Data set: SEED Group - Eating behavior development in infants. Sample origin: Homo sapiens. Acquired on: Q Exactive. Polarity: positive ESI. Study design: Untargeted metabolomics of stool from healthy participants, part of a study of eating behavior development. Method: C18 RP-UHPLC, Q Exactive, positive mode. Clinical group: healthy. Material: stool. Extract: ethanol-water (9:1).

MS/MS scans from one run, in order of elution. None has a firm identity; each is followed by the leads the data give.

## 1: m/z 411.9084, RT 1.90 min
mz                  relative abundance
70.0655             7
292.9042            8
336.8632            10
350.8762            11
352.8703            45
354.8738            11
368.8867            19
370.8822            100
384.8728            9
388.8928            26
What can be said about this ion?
Reads as inorganic or metal-containing ion. Estimated probability 0.80.

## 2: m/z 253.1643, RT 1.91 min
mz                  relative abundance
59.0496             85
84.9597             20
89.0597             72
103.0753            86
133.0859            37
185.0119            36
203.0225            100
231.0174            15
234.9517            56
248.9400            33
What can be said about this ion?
Composition C11H25O6+; not identified further. Some main peaks are unassigned, so the spectrum may be mixed.

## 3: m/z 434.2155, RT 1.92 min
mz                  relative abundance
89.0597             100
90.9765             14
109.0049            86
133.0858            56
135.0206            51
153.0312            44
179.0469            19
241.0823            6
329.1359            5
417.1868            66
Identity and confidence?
Likely formula C16H33O10P ([M+NH4]+, ion C16H37NO10P+). Estimated probability 0.78.
Assigned peaks: 89.0597 C4H9O2+; 109.0049 C2H6O3P+; 135.0206 C4H8O3P+; 153.0312 C4H10O4P+; 179.0469 C6H12O4P+; 329.1359 C12H26O8P+; 417.1868 C16H34O10P+ (loss of NH3)
Ranked candidates for C16H33O10P [M+NH4]+: O=P1(O)CCOCCOCCOCCOCCOCCOCCOCCO1 (in silico) (0.18); none of these (0.82)

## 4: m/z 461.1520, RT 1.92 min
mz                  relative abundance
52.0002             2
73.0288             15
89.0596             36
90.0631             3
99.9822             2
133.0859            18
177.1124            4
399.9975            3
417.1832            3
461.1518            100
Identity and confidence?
Low-mass fragments fit 89.0596 C4H9O2+, 73.0288 C3H5O2+. Possible markers: 89.0596 (polyethylene glycol unit).

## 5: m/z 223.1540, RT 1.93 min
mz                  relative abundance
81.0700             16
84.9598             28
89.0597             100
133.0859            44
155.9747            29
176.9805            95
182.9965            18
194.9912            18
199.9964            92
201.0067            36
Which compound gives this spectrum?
Tentative composition C10H23O5+. Some main peaks are unassigned, so the spectrum may be mixed.

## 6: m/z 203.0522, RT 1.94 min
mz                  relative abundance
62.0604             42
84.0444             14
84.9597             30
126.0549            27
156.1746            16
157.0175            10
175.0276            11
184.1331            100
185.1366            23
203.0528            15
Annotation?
Tentative composition C6H12NaO6+. This spectrum alone may not be enough to confirm it. Some main peaks are unassigned, so the spectrum may be mixed.

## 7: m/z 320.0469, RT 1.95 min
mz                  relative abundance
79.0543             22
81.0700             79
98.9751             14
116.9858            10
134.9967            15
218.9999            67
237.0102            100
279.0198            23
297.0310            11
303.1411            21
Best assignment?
Low-mass fragments fit 81.0700 C6H9+, 79.0543 C6H7+.

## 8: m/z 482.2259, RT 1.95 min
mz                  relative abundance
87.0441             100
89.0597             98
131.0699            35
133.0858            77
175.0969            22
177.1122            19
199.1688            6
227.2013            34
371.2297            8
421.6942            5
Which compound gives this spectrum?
Low-mass fragments fit 131.0699 C6H11O3+, 89.0597 C4H9O2+, 87.0441 C4H7O2+. Possible markers: 89.0597 (polyethylene glycol unit). Tentative formulas, best first: C24H33N3NaO6+ (93% of fragment height).

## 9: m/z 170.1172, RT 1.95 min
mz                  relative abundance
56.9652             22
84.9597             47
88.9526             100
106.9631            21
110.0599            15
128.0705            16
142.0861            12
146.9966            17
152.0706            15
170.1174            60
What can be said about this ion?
Tentative composition C9H16NO2+. Some main peaks are unassigned, so the spectrum may be mixed.

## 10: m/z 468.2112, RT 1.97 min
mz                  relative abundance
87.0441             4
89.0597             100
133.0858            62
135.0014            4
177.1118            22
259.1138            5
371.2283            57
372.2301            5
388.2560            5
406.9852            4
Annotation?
[M+NH4]+ of C16H34O12S; best candidate, uncertain: O=S(=O)(O)OCCOCCOCCOCCOCCOCCOCCOCCO. Class: Organic sulfuric acids and derivatives. Estimated probability 0.65.
Assigned peaks: 87.0441 C4H7O2+; 89.0597 C4H9O2+; 177.1118 C8H17O4+; 371.2283 C16H35O9+ (loss of H3NO3S)
Ranked candidates for C16H34O12S [M+NH4]+: O=S(=O)(O)OCCOCCOCCOCCOCCOCCOCCOCCO (0.65); none of these (0.35)

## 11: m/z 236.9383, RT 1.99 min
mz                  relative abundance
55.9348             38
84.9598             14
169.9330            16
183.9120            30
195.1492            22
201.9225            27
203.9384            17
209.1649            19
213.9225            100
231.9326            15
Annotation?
Reads as inorganic or metal-containing ion. Estimated probability 0.80.

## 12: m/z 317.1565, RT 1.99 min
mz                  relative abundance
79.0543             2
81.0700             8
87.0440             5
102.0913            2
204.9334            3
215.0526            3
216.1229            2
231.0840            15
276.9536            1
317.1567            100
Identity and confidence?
Tentative composition C13H26NaO7+. Another ion of the same compound would help confirm this. Estimated probability 0.52.
Assigned peaks: 79.0543 C6H7+; 81.0700 C6H9+; 87.0440 C4H7O2+; 215.0526 C7H12NaO6+; 231.0840 C8H16NaO6+ (loss of C5H10O); 317.1567 C13H26NaO7+ (precursor)

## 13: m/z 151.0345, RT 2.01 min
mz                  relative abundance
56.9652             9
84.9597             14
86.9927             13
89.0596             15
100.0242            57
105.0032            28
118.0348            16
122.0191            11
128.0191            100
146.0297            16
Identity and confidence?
No annotation.

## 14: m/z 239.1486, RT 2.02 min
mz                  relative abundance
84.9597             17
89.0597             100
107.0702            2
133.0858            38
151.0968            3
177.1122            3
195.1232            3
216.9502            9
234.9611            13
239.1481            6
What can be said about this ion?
Likely pentaethylene glycol, OCCOCCOCCOCCOCCO (C10H22O6, [M+H]+). Class: Organooxygen compounds. Estimated probability 0.87.
Assigned peaks: 89.0597 C4H9O2+ from *CCOCCO; 239.1481 C10H23O6+ (precursor)
Ranked candidates for C10H22O6 [M+H]+: pentaethylene glycol, OCCOCCOCCOCCOCCO (0.87); none of these (0.13)

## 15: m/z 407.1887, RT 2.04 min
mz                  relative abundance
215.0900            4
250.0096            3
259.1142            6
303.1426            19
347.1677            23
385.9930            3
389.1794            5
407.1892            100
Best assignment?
Tentative composition C16H32NaO10+. Estimated probability 0.83.
Assigned peaks: 259.1142 C10H20NaO6+; 303.1426 C14H23O7+; 347.1677 C14H28NaO8+ (loss of C2H4O2); 389.1794 C16H30NaO9+ (loss of H2O); 407.1892 C16H32NaO10+ (precursor)

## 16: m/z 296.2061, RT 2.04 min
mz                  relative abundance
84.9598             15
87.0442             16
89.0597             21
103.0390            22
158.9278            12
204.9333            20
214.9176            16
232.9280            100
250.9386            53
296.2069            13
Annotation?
Low-mass fragments fit 89.0597 C4H9O2+, 87.0442 C4H7O2+. Possible markers: 89.0597 (polyethylene glycol unit).

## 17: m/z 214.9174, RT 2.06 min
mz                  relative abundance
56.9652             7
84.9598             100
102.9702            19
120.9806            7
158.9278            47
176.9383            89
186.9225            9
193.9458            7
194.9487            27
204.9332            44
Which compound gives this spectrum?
Reads as inorganic or metal-containing ion. Estimated probability 0.80.

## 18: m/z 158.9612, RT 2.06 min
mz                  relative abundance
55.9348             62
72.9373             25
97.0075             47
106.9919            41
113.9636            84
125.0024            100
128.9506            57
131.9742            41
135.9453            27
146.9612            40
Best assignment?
Reads as inorganic or metal-containing ion. Estimated probability 0.80.

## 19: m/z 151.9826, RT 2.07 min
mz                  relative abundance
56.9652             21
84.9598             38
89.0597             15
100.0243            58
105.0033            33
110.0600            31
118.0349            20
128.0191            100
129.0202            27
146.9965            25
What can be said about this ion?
Not annotated.

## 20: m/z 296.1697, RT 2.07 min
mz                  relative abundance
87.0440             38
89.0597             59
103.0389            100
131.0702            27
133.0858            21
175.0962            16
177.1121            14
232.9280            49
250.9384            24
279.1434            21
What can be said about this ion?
[M+NH4]+ of C12H22O7; best candidate, uncertain: 1,4,7,10,13,16-hexaoxacyclooctadecan-2-one, O=C1COCCOCCOCCOCCOCCO1. Estimated probability 0.63.
Assigned peaks: 87.0440 C4H7O2+; 89.0597 C4H9O2+; 103.0389 C4H7O3+; 131.0702 C6H11O3+; 175.0962 C8H15O4+; 177.1121 C8H17O4+; 279.1434 C12H23O7+ (loss of NH3)
Ranked candidates for C12H22O7 [M+NH4]+: 1,4,7,10,13,16-hexaoxacyclooctadecan-2-one, O=C1COCCOCCOCCOCCOCCO1 (0.63); none of these (0.37)

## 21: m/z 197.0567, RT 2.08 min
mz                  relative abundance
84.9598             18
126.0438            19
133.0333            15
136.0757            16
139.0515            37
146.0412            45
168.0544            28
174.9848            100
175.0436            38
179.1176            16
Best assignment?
Tentative composition C11H10NaO2+. Another ion of the same compound would help confirm this. Some main peaks are unassigned, so the spectrum may be mixed.

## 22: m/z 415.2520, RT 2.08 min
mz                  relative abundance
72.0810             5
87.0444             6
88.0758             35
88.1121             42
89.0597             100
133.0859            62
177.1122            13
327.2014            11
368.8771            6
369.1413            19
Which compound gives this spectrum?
[M+H]+ of C18H38O10; probably Nonaethylene glycol, OCCOCCOCCOCCOCCOCCOCCOCCOCCO or a near isomer. Class: Organooxygen compounds. Estimated probability 0.74.
Assigned peaks: 87.0444 C4H7O2+; 89.0597 C4H9O2+; 177.1122 C8H17O4+; 327.2014 C14H31O8+ (loss of C4H8O2)
Ranked candidates for C18H38O10 [M+H]+: Nonaethylene glycol, OCCOCCOCCOCCOCCOCCOCCOCCOCCO (0.40); none of these (0.60)

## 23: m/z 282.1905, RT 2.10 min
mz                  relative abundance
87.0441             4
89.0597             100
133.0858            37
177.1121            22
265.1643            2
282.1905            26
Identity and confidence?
Likely 18-Crown-6, C1COCCOCCOCCOCCOCCO1 (C12H24O6, [M+NH4]+). Class: Organooxygen compounds. Estimated probability 0.79.
Assigned peaks: 89.0597 C4H9O2+; 177.1121 C8H17O4+; 282.1905 C12H28NO6+ (precursor)
Ranked candidates for C12H24O6 [M+NH4]+: 18-Crown-6, C1COCCOCCOCCOCCOCCO1 (0.79); none of these (0.21)

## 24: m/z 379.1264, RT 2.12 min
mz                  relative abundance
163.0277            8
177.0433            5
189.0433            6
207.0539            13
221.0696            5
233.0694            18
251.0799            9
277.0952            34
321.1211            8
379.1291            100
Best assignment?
Reads as metal adduct ion. Estimated probability 0.53.

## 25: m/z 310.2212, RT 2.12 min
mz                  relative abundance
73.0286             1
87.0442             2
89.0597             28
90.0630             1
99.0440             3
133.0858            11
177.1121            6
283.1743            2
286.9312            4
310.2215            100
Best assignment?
Tentative composition C14H32NO6+. This scan alone may not settle the call. Estimated probability 0.57.
Assigned peaks: 73.0286 C3H5O2+; 87.0442 C4H7O2+; 89.0597 C4H9O2+; 99.0440 C5H7O2+; 177.1121 C8H17O4+; 310.2215 C14H32NO6+ (precursor)

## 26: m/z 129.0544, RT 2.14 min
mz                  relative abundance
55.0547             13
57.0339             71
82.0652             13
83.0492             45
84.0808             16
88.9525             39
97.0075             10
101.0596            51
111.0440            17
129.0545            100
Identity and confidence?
Neutral losses: H2O to 111.0440, CO to 101.0596, CH2O2 to 83.0492, C2H2O3 to 55.0547. Low-mass fragments fit 111.0440 C6H7O2+, 101.0596 C5H9O2+, 83.0492 C5H7O+, 57.0339 C3H5O+, 55.0547 C4H7+.

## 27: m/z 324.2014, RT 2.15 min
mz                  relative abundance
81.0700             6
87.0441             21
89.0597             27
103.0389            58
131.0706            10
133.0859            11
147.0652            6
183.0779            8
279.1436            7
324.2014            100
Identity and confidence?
[M+CH3CN+H]+ of C12H26O7; best candidate, uncertain: Hexaethylene glycol, OCCOCCOCCOCCOCCOCCO. Another ion of the same compound would help confirm this. Estimated probability 0.54.
Assigned peaks: 81.0700 C6H9+; 87.0441 C4H7O2+; 89.0597 C4H9O2+; 103.0389 C4H7O3+; 131.0706 C6H11O3+; 147.0652 C6H11O4+; 279.1436 C12H23O7+ (loss of C2H7N); 324.2014 C14H30NO7+ (precursor)

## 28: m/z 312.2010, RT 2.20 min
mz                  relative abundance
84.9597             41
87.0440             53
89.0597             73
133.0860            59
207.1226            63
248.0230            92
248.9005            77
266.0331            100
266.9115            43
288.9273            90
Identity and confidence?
Tentative composition C13H30NO7+. Some main peaks are unassigned, so the spectrum may be mixed.

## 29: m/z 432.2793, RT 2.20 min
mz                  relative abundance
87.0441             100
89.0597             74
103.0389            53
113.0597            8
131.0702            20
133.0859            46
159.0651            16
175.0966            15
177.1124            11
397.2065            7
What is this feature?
Likely Nonaethylene glycol, OCCOCCOCCOCCOCCOCCOCCOCCOCCO (C18H38O10, [M+NH4]+). Class: Organooxygen compounds. Estimated probability 0.74.
Assigned peaks: 87.0441 C4H7O2+; 89.0597 C4H9O2+ from *CCOCCO; 103.0389 C4H7O3+; 113.0597 C6H9O2+; 131.0702 C6H11O3+; 159.0651 C7H11O4+; 175.0966 C8H15O4+; 177.1124 C8H17O4+ from *CCOCCOCCOCCO
Ranked candidates for C18H38O10 [M+NH4]+: Nonaethylene glycol, OCCOCCOCCOCCOCCOCCOCCOCCOCCO (0.74); none of these (0.26)

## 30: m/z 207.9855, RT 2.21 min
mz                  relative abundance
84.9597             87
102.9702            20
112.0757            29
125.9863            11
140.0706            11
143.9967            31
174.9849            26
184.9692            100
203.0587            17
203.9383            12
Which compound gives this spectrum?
Probably not a sample metabolite as such: calcium adduct ion, CaC6H6N3OS+. Estimated probability 0.63.

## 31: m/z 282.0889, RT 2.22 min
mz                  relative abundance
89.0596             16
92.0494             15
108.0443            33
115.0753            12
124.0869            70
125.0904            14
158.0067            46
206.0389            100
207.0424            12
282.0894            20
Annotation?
Low-mass fragments fit 124.0869 C6H10N3+, 115.0753 C6H11O2+, 108.0443 C6H6NO+, 92.0494 C6H6N+, 89.0596 C4H9O2+. Possible markers: 89.0596 (polyethylene glycol unit).

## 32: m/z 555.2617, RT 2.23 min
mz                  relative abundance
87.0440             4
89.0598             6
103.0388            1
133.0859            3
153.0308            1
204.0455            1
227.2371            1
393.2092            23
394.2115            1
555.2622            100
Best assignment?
Likely formula C22H44O14 ([M+Na]+, ion C22H44NaO14+). Estimated probability 0.74.
Assigned peaks: 87.0440 C4H7O2+; 89.0598 C4H9O2+; 393.2092 C16H34NaO9+; 555.2622 C22H44NaO14+ (precursor)
Ranked candidates for C22H44O14 [M+Na]+: OCCOCCOCCOCCOCCOCCOCCOCCOC1OC(CO)C(O)C(O)C1O (in silico) (0.18); none of these (0.82)

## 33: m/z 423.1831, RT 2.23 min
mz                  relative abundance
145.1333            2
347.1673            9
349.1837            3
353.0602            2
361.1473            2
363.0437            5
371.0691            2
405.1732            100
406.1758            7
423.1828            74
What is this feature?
Tentative composition C16H32NaO11+. Estimated probability 0.51.
Assigned peaks: 347.1673 C14H28NaO8+ (loss of C2H4O3); 405.1732 C16H30NaO10+ (loss of H2O); 423.1828 C16H32NaO11+ (precursor)

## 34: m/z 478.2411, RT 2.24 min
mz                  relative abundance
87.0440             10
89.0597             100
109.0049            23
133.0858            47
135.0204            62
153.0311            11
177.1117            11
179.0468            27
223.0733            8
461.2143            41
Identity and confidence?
Neutral losses: NH3 to 461.2143. Tentative formulas, best first: C23H37NNaO8+ (86% of fragment height). If right, neutral C23H37NO8, [M+Na]+. If C23H37NNaO8+: assigned ions: 461.2143 C23H34NaO8+, 177.1117 C8H17O4+, 153.0311 C9H6NaO+, 89.0597 C4H9O2+, 87.0440 C4H7O2+.
